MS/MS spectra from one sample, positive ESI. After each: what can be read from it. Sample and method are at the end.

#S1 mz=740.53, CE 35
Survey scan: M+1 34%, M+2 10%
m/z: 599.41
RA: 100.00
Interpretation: Best ion formula, uncertain: C41H75NO8P+. This scan alone may not settle the call. Eluted at 49.0 min.

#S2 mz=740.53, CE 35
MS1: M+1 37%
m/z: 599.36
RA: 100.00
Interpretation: Best ion formula, uncertain: C41H75NO8P+. This scan alone may not settle the call. Eluted at 49.0 min.

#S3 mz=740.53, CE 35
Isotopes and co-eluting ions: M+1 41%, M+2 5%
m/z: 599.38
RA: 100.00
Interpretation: Best ion formula, uncertain: C41H75NO8P+. This scan alone may not settle the call. Eluted at 49.0 min.

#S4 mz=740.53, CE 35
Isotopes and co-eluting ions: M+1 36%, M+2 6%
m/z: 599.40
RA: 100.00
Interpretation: Best ion formula, uncertain: C41H75NO8P+. This scan alone may not settle the call. Eluted at 49.1 min.

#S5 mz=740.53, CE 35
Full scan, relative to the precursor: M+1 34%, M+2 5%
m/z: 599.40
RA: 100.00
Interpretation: Best ion formula, uncertain: C41H75NO8P+. This scan alone may not settle the call. Eluted at 49.1 min.

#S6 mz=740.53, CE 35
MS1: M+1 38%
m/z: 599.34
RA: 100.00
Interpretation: Best ion formula, uncertain: C41H75NO8P+. This scan alone may not settle the call. Eluted at 49.1 min.

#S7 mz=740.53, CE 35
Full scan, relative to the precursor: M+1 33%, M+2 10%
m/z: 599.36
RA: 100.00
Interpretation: Best ion formula, uncertain: C41H75NO8P+. This scan alone may not settle the call. Eluted at 49.1 min.

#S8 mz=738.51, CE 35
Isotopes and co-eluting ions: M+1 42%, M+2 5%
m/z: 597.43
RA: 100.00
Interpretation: Best ion formula, uncertain: C41H73NO8P+. This scan alone may not settle the call. Eluted at 49.6 min.

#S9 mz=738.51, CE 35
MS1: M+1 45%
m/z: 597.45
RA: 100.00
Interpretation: Best ion formula, uncertain: C41H73NO8P+. This scan alone may not settle the call. Eluted at 49.8 min.

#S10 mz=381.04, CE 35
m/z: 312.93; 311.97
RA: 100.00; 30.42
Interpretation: Likely inorganic or metal-containing ion. Eluted at 54.1 min.

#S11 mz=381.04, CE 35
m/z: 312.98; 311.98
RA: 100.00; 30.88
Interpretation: Likely inorganic or metal-containing ion. This scan alone may not settle the call. Eluted at 54.1 min.

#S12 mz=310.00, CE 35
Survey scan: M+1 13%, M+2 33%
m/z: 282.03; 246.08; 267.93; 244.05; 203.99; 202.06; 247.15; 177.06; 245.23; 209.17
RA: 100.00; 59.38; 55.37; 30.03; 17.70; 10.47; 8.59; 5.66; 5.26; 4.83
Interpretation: Likely inorganic or metal-containing ion. This scan alone may not settle the call. Eluted at 55.2 min.

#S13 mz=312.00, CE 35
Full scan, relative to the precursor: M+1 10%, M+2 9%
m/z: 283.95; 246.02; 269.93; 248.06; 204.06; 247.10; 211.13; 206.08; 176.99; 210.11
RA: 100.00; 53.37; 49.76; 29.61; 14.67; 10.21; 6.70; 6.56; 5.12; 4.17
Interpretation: Likely inorganic or metal-containing ion. This scan alone may not settle the call. Eluted at 55.3 min.

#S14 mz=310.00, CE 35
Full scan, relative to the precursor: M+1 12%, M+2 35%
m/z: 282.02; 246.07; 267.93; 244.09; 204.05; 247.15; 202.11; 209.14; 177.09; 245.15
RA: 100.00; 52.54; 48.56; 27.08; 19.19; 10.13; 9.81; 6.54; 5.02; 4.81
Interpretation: Likely inorganic or metal-containing ion. This scan alone may not settle the call. Eluted at 56.0 min.

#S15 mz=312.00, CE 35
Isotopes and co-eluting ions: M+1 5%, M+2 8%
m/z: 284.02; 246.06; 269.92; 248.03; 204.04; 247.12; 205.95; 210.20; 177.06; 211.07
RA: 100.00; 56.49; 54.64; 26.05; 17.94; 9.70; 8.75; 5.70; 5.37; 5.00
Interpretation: Likely inorganic or metal-containing ion. This scan alone may not settle the call. Eluted at 56.0 min.

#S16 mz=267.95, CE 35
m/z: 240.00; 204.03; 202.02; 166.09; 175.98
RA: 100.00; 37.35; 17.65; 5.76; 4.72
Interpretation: Likely inorganic or metal-containing ion. This scan alone may not settle the call. Eluted at 56.1 min.

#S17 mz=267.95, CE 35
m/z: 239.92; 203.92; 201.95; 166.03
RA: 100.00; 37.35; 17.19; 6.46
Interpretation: Likely inorganic or metal-containing ion. This scan alone may not settle the call. Eluted at 56.5 min.

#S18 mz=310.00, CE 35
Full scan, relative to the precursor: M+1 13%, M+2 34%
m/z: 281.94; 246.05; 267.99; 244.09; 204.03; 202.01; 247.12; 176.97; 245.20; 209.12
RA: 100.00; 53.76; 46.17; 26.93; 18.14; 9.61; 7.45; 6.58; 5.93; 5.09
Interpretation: Likely inorganic or metal-containing ion. This scan alone may not settle the call. Eluted at 56.6 min.

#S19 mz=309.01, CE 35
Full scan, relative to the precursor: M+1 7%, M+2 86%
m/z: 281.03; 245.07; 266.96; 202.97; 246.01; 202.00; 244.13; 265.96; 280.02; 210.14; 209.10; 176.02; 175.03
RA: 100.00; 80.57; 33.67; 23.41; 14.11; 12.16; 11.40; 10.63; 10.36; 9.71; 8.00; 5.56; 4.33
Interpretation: Likely siloxane background ion. This scan alone may not settle the call. Eluted at 56.6 min.

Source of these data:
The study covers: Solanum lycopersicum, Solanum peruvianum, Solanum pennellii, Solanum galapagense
Acquired on: LTQ-FT (Thermo Fisher Scientific)
This injection: tissue: fruit; organism: Solanum lycopersicum; cultivar: Micro-Tom
Project: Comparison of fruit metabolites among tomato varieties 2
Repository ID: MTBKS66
